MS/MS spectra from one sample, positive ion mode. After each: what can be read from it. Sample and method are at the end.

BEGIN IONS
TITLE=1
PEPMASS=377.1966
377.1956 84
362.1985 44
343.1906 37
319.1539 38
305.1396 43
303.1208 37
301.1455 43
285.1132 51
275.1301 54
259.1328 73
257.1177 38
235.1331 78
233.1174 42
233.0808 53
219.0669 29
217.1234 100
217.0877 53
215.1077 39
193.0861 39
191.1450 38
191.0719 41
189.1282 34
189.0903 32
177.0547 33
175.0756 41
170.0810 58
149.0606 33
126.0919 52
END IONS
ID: C21H29O6+; most likely C21H28O6 as [M+H]+. No structure assigned. It comes off at 4.8 min.
Assigned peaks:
  m/z 377.1956 C21H29O6+ precursor
  m/z 319.1539 C18H23O5+
  m/z 305.1396 C17H21O5+
  m/z 301.1455 C18H21O4+
  m/z 275.1301 C16H19O4+
  m/z 257.1177 C16H17O3+
  m/z 235.1331 C14H19O3+
  m/z 233.1174 C14H17O3+
  m/z 233.0808 C13H13O4+
  m/z 219.0669 C12H11O4+
  m/z 217.1234 C14H17O2+
  m/z 217.0877 C13H13O3+
  m/z 215.1077 C14H15O2+
  m/z 193.0861 C11H13O3+
  m/z 191.1450 C13H19O+
  m/z 191.0719 C11H11O3+
  m/z 189.1282 C13H17O+
  m/z 177.0547 C10H9O3+
  m/z 175.0756 C11H11O2+
  m/z 149.0606 C9H9O2+

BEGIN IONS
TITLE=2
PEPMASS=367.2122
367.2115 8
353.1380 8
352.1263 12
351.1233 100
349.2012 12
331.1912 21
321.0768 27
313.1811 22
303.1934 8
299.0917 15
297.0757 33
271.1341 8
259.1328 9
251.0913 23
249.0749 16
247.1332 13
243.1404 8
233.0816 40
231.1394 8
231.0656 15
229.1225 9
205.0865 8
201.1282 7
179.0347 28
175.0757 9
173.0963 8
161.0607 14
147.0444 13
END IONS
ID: Ion formula probably C20H31O6+. Much of the strong signal is not assigned to this ion. It comes off at 4.8 min.

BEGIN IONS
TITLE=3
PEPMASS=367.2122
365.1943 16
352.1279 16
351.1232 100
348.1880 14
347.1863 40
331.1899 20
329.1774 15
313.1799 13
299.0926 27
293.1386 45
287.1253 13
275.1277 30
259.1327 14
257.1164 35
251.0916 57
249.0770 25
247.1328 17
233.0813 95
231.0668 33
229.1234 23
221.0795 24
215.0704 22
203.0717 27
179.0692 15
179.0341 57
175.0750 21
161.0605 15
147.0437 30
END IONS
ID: Ion formula probably C20H31O6+. It comes off at 4.8 min.

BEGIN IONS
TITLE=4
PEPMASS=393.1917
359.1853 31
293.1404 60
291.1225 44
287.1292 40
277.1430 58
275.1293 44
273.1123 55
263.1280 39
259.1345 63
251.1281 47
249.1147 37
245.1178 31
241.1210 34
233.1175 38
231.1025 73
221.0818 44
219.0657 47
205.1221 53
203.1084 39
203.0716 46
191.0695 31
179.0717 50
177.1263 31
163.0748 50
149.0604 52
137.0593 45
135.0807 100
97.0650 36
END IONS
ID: C21H29O7+; most likely C21H28O7 as [M+H]+. No structure assigned. It comes off at 4.9 min.
Assigned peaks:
  m/z 293.1404 C16H21O5+
  m/z 287.1292 C17H19O4+
  m/z 275.1293 C16H19O4+
  m/z 273.1123 C16H17O4+
  m/z 263.1280 C15H19O4+
  m/z 259.1345 C16H19O3+
  m/z 251.1281 C14H19O4+
  m/z 249.1147 C14H17O4+
  m/z 245.1178 C15H17O3+
  m/z 233.1175 C14H17O3+
  m/z 231.1025 C14H15O3+
  m/z 221.0818 C12H13O4+
  m/z 219.0657 C12H11O4+
  m/z 203.1084 C13H15O2+
  m/z 203.0716 C12H11O3+
  m/z 179.0717 C10H11O3+
  m/z 149.0604 C9H9O2+
  m/z 135.0807 C9H11O+
  m/z 97.0650 C6H9O+

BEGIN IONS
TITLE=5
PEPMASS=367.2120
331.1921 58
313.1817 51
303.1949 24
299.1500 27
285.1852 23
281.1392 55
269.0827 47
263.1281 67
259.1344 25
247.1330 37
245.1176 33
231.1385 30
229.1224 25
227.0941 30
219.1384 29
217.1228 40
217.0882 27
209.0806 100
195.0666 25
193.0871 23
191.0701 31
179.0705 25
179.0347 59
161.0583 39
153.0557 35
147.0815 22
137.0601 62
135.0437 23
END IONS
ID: C20H31O6+; most likely C20H30O6 as [M+H]+. No structure assigned. It comes off at 4.9 min.
Assigned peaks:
  m/z 331.1921 C20H27O4+
  m/z 313.1817 C20H25O3+
  m/z 299.1500 C15H23O6+
  m/z 285.1852 C19H25O2+
  m/z 281.1392 C15H21O5+
  m/z 263.1281 C15H19O4+
  m/z 247.1330 C15H19O3+
  m/z 231.1385 C15H19O2+
  m/z 219.1384 C14H19O2+
  m/z 217.1228 C14H17O2+
  m/z 195.0666 C10H11O4+
  m/z 193.0871 C11H13O3+
  m/z 179.0705 C10H11O3+
  m/z 179.0347 C9H7O4+
  m/z 153.0557 C8H9O3+
  m/z 147.0815 C10H11O+
  m/z 137.0601 C8H9O2+

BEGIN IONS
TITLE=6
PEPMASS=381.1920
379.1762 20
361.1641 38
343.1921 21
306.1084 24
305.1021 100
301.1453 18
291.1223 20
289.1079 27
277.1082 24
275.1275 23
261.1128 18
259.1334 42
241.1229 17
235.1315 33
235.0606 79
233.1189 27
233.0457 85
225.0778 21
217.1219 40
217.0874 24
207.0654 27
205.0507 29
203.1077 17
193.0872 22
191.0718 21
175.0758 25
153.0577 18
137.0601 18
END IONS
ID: C20H29O7+; most likely C20H28O7 as [M+H]+. No structure assigned. It comes off at 4.9 min.
Assigned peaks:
  m/z 301.1453 C18H21O4+
  m/z 277.1082 C15H17O5+
  m/z 261.1128 C15H17O4+
  m/z 259.1334 C16H19O3+
  m/z 235.0606 C12H11O5+
  m/z 233.1189 C14H17O3+
  m/z 225.0778 C11H13O5+
  m/z 217.0874 C13H13O3+
  m/z 207.0654 C11H11O4+
  m/z 205.0507 C11H9O4+
  m/z 203.1077 C13H15O2+
  m/z 193.0872 C11H13O3+
  m/z 191.0718 C11H11O3+
  m/z 175.0758 C11H11O2+
  m/z 137.0601 C8H9O2+

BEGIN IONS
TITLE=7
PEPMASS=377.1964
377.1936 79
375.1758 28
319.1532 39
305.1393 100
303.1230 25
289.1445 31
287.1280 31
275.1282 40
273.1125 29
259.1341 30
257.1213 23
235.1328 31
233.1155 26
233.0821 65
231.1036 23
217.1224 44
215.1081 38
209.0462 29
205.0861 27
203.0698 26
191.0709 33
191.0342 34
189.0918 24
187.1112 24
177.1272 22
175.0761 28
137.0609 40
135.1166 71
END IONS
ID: By mass alone: 137.0609 C8H9O2+. No formula scored well. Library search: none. It comes off at 5.0 min.

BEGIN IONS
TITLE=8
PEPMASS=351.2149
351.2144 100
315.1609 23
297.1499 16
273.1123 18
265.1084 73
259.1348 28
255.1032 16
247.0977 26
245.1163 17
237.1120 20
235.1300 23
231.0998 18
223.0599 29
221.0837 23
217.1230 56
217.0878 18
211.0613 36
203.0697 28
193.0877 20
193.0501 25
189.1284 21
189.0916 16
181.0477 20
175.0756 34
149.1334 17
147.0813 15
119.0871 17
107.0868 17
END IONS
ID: By mass alone: 149.1334 C11H17+, 107.0868 C8H11+. No formula scored well. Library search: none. It comes off at 5.0 min.

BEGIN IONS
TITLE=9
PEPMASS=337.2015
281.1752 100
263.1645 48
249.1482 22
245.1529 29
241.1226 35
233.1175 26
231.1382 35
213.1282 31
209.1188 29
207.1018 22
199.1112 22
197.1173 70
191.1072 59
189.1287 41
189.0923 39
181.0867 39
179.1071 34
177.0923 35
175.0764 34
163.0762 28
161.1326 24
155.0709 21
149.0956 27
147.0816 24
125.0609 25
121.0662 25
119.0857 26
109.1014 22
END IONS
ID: Ion formula probably C19H29O5+. It comes off at 5.0 min.
Assigned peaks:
  m/z 281.1752 C16H25O4+
  m/z 263.1645 C16H23O3+
  m/z 241.1226 C16H17O2+
  m/z 233.1175 C14H17O3+
  m/z 231.1382 C15H19O2+
  m/z 209.1188 C12H17O3+
  m/z 207.1018 C12H15O3+
  m/z 197.1173 C11H17O3+
  m/z 191.1072 C12H15O2+
  m/z 189.1287 C13H17O+
  m/z 189.0923 C12H13O2+
  m/z 181.0867 C10H13O3+
  m/z 179.1071 C11H15O2+
  m/z 177.0923 C11H13O2+
  m/z 175.0764 C11H11O2+
  m/z 163.0762 C10H11O2+
  m/z 161.1326 C12H17+
  m/z 155.0709 C8H11O3+
  m/z 147.0816 C10H11O+
  m/z 125.0609 C7H9O2+
  m/z 121.0662 C8H9O+
  m/z 119.0857 C9H11+
  m/z 109.1014 C8H13+

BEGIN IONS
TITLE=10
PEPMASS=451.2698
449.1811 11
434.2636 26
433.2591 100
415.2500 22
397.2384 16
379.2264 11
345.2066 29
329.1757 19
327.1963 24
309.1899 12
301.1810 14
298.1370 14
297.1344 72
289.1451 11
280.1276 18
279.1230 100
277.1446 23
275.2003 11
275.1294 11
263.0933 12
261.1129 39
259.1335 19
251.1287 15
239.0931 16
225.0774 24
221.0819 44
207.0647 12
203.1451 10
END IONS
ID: C25H39O7+; most likely C25H38O7 as [M+H]+. No structure assigned. It comes off at 5.1 min.
Assigned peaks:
  m/z 433.2591 C25H37O6+
  m/z 415.2500 C25H35O5+
  m/z 397.2384 C25H33O4+
  m/z 345.2066 C21H29O4+
  m/z 301.1810 C19H25O3+
  m/z 297.1344 C15H21O6+
  m/z 289.1451 C17H21O4+
  m/z 279.1230 C15H19O5+
  m/z 277.1446 C16H21O4+
  m/z 275.1294 C16H19O4+
  m/z 263.0933 C14H15O5+
  m/z 261.1129 C15H17O4+
  m/z 259.1335 C16H19O3+
  m/z 251.1287 C14H19O4+
  m/z 239.0931 C12H15O5+
  m/z 225.0774 C11H13O5+
  m/z 221.0819 C12H13O4+
  m/z 203.1451 C14H19O+

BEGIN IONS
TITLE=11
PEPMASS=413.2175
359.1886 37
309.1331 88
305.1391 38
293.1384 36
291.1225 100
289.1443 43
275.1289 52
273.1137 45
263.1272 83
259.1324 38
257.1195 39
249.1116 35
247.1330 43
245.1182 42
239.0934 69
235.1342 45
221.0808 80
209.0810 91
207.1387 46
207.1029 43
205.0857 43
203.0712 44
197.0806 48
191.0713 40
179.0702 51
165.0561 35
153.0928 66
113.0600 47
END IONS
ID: Ion formula probably C21H33O8+. Another ion of the same compound would help confirm this. It comes off at 5.1 min.
Assigned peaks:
  m/z 359.1886 C21H27O5+
  m/z 309.1331 C16H21O6+
  m/z 293.1384 C16H21O5+
  m/z 247.1330 C15H19O3+
  m/z 239.0934 C12H15O5+
  m/z 235.1342 C14H19O3+
  m/z 221.0808 C12H13O4+
  m/z 209.0810 C11H13O4+
  m/z 207.1387 C13H19O2+
  m/z 207.1029 C12H15O3+
  m/z 203.0712 C12H11O3+
  m/z 191.0713 C11H11O3+
  m/z 179.0702 C10H11O3+
  m/z 165.0561 C9H9O3+
  m/z 113.0600 C6H9O2+

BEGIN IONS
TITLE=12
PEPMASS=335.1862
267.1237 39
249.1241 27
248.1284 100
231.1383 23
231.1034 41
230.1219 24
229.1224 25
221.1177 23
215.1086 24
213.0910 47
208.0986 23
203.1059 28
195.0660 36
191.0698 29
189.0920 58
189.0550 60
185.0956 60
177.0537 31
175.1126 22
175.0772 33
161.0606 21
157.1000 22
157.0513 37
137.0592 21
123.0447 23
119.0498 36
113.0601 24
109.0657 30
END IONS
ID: C19H27O5+; most likely C19H26O5 as [M+H]+. No structure assigned. It comes off at 5.1 min.
Assigned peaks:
  m/z 267.1237 C14H19O5+
  m/z 231.1383 C15H19O2+
  m/z 231.1034 C14H15O3+
  m/z 229.1224 C15H17O2+
  m/z 221.1177 C13H17O3+
  m/z 215.1086 C14H15O2+
  m/z 195.0660 C10H11O4+
  m/z 189.0920 C12H13O2+
  m/z 189.0550 C11H9O3+
  m/z 175.1126 C12H15O+
  m/z 161.0606 C10H9O2+
  m/z 157.0513 C7H9O4+
  m/z 123.0447 C7H7O2+
  m/z 119.0498 C8H7O+
  m/z 113.0601 C6H9O2+
  m/z 109.0657 C7H9O+

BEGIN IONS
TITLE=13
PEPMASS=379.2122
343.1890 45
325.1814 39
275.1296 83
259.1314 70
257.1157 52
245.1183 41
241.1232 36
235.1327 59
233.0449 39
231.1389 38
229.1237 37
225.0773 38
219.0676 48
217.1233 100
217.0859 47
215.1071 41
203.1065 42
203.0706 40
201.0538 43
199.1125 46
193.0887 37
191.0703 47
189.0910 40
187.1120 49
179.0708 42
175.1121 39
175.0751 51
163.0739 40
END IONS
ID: C21H31O6+; most likely C21H30O6 as [M+H]+. No structure assigned. It comes off at 5.2 min.
Assigned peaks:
  m/z 325.1814 C21H25O3+
  m/z 275.1296 C16H19O4+
  m/z 245.1183 C15H17O3+
  m/z 231.1389 C15H19O2+
  m/z 229.1237 C15H17O2+
  m/z 225.0773 C11H13O5+
  m/z 217.1233 C14H17O2+
  m/z 217.0859 C13H13O3+
  m/z 215.1071 C14H15O2+
  m/z 203.0706 C12H11O3+
  m/z 199.1125 C14H15O+
  m/z 191.0703 C11H11O3+
  m/z 189.0910 C12H13O2+
  m/z 187.1120 C13H15O+
  m/z 179.0708 C10H11O3+
  m/z 175.1121 C12H15O+

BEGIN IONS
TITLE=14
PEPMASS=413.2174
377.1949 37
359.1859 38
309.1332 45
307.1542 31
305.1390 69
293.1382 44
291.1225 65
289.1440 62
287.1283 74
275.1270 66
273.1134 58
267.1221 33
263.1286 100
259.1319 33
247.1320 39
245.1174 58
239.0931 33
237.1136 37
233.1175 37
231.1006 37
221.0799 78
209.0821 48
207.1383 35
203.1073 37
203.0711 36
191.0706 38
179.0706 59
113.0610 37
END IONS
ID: Ion formula probably C21H33O8+. Another ion of the same compound would help confirm this. It comes off at 5.2 min.

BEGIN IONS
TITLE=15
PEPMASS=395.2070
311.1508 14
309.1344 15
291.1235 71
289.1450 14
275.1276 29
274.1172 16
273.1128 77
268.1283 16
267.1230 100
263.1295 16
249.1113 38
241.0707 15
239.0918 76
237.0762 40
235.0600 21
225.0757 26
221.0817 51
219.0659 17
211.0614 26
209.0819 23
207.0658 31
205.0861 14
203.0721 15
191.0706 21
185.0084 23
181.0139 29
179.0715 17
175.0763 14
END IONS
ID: Ion formula probably C21H31O7+. It comes off at 5.2 min.
Assigned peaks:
  m/z 311.1508 C16H23O6+
  m/z 309.1344 C16H21O6+
  m/z 291.1235 C16H19O5+
  m/z 289.1450 C17H21O4+
  m/z 267.1230 C14H19O5+
  m/z 263.1295 C15H19O4+
  m/z 241.0707 C11H13O6+
  m/z 239.0918 C12H15O5+
  m/z 237.0762 C12H13O5+
  m/z 225.0757 C11H13O5+
  m/z 221.0817 C12H13O4+
  m/z 219.0659 C12H11O4+
  m/z 211.0614 C10H11O5+
  m/z 209.0819 C11H13O4+
  m/z 207.0658 C11H11O4+
  m/z 205.0861 C12H13O3+
  m/z 203.0721 C12H11O3+
  m/z 191.0706 C11H11O3+
  m/z 185.0084 C7H5O6+
  m/z 181.0139 C8H5O5+
  m/z 179.0715 C10H11O3+
  m/z 175.0763 C11H11O2+

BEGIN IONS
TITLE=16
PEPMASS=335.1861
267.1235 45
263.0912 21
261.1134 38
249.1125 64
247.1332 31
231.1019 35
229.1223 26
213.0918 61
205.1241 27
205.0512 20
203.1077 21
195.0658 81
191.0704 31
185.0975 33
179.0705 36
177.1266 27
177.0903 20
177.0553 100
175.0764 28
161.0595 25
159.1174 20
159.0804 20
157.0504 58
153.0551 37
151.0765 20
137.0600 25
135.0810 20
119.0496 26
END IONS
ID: C19H27O5+; most likely C19H26O5 as [M+H]+. No structure assigned. It comes off at 5.3 min.
Assigned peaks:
  m/z 267.1235 C14H19O5+
  m/z 261.1134 C15H17O4+
  m/z 249.1125 C14H17O4+
  m/z 247.1332 C15H19O3+
  m/z 231.1019 C14H15O3+
  m/z 229.1223 C15H17O2+
  m/z 205.1241 C13H17O2+
  m/z 205.0512 C11H9O4+
  m/z 203.1077 C13H15O2+
  m/z 195.0658 C10H11O4+
  m/z 191.0704 C11H11O3+
  m/z 185.0975 C13H13O+
  m/z 179.0705 C10H11O3+
  m/z 177.0553 C10H9O3+
  m/z 175.0764 C11H11O2+
  m/z 161.0595 C10H9O2+
  m/z 159.1174 C12H15+
  m/z 159.0804 C11H11O+
  m/z 157.0504 C7H9O4+
  m/z 153.0551 C8H9O3+
  m/z 151.0765 C9H11O2+
  m/z 137.0600 C8H9O2+
  m/z 135.0810 C9H11O+
  m/z 119.0496 C8H7O+

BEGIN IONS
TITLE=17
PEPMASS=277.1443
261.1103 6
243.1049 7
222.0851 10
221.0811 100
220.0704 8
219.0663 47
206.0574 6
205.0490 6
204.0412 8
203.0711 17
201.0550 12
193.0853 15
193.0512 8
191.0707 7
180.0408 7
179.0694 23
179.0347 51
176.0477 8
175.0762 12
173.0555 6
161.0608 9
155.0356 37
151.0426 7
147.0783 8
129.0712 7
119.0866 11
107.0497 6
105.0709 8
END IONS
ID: C16H21O4+; most likely C16H20O4 as [M+H]+. No structure assigned. It comes off at 5.4 min.
Assigned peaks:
  m/z 221.0811 C12H13O4+
  m/z 219.0663 C12H11O4+
  m/z 203.0711 C12H11O3+
  m/z 193.0512 C10H9O4+
  m/z 191.0707 C11H11O3+
  m/z 179.0347 C9H7O4+
  m/z 175.0762 C11H11O2+
  m/z 161.0608 C10H9O2+
  m/z 155.0356 C7H7O4+
  m/z 129.0712 C10H9+
  m/z 119.0866 C9H11+
  m/z 107.0497 C7H7O+
  m/z 105.0709 C8H9+

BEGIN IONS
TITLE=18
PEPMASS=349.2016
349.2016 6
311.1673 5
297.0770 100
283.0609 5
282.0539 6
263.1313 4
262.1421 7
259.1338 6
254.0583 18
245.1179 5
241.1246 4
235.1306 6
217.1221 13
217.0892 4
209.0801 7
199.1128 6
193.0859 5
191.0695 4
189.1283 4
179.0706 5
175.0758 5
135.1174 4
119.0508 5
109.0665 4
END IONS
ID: Ion formula probably C20H29O5+. Much of the strong signal is not assigned to this ion. It comes off at 5.4 min.

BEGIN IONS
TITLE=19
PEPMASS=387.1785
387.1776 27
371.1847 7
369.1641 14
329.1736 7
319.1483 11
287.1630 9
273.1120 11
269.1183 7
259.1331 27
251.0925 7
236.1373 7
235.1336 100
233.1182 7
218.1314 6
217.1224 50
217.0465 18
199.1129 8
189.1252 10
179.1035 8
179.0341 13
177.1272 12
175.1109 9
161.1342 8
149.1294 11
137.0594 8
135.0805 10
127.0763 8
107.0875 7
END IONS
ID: Ion formula probably C20H28NaO6+. It comes off at 5.5 min.
Assigned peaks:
  m/z 387.1776 C20H28NaO6+ precursor
  m/z 329.1736 C18H26NaO4+
  m/z 287.1630 C16H24NaO3+
  m/z 273.1120 C14H18NaO4+
  m/z 269.1183 C17H17O3+
  m/z 251.0925 C13H15O5+
  m/z 235.1336 C14H19O3+
  m/z 233.1182 C14H17O3+
  m/z 217.1224 C14H17O2+
  m/z 199.1129 C14H15O+
  m/z 189.1252 C11H18NaO+
  m/z 179.0341 C9H7O4+
  m/z 175.1109 C10H16NaO+
  m/z 161.1342 C12H17+
  m/z 135.0805 C9H11O+
  m/z 127.0763 C7H11O2+

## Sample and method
Source given for the study: food fermentation metagenome
Acquired on: maXis
Preparation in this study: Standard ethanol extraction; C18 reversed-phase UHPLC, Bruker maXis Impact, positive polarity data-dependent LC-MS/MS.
This injection: method: maXis Impact, C18 RP-UHPLC, positive mode LC-MS/MS; extract: ethanol; food description: Styrian Golding hops pellet; dose: 10 uL injection; material: Grain_mixtures_zoo_foods_other_plant
Study: GFOP - Food - Plate4 fermented
Accession: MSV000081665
